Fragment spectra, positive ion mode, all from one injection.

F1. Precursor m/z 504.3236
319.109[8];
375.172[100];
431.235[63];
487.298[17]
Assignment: Mass differences fit NH3 to 487.298. Ion formula probably C29H47NO4P+. Eluted at 6.2 min.
Structure candidates for C29H43O4P [M+NH4]+, most likely first: 47% CC(C)(C)c1cc2c(c(C(C)(C)C)c1)OP(=O)(O)Oc1c(cc(C(C)(C)C)cc1C(C)(C)C)C2; 53% not listed

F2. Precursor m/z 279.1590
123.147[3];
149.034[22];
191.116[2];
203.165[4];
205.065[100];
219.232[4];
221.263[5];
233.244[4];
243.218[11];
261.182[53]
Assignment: Composition C16H23O4+; not identified further. This scan alone may not settle the call. Much of the strong signal is not assigned to this ion. Eluted at 6.2 min.

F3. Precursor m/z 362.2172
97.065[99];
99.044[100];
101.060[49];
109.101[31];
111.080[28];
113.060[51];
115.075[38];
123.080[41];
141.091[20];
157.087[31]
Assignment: Ion C17H32NO7+, likely [M+NH4]+ of C17H28O7; structure open. Eluted at 6.2 min.

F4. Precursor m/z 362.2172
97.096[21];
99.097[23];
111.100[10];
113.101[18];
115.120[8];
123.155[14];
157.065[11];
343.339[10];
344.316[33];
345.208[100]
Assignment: Composition C17H32NO7+; not identified further. This scan alone may not settle the call. Much of the strong signal is not assigned to this ion. Eluted at 6.2 min.

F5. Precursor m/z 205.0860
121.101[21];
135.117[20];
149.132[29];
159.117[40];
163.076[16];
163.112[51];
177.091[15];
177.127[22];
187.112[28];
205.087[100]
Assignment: Mass differences fit CO to 177.091, C2H2O to 163.076. Ion formula probably C12H13O3+. This scan alone may not settle the call. Eluted at 6.3 min.

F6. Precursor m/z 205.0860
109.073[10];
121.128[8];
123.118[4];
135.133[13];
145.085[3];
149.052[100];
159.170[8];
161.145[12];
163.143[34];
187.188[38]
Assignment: Likely siloxane background ion. Eluted at 6.3 min.

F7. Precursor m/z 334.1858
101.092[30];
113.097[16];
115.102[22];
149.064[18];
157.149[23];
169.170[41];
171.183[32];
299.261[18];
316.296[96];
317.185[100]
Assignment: By mass alone: 169.170 C10H21N2+, 113.097 C7H13O+. Eluted at 6.3 min.

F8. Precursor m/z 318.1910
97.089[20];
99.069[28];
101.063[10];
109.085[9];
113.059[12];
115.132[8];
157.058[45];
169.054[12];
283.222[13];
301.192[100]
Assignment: Composition C15H28NO6+; not identified further. This scan alone may not settle the call. Much of the strong signal is not assigned to this ion. Eluted at 6.3 min.

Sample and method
Sample origin: Homo sapiens
MS platform: LTQ Orbitrap Velos
Preparation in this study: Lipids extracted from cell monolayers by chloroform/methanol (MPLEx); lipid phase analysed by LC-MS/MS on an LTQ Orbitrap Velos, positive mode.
Material: hepatocarcinoma cell line cells
Extract: chloroform/methanol lipid phase (MPLEx)
Treatment: Ebola virus infection
Method: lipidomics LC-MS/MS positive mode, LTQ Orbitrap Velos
Time: 24 h
Study: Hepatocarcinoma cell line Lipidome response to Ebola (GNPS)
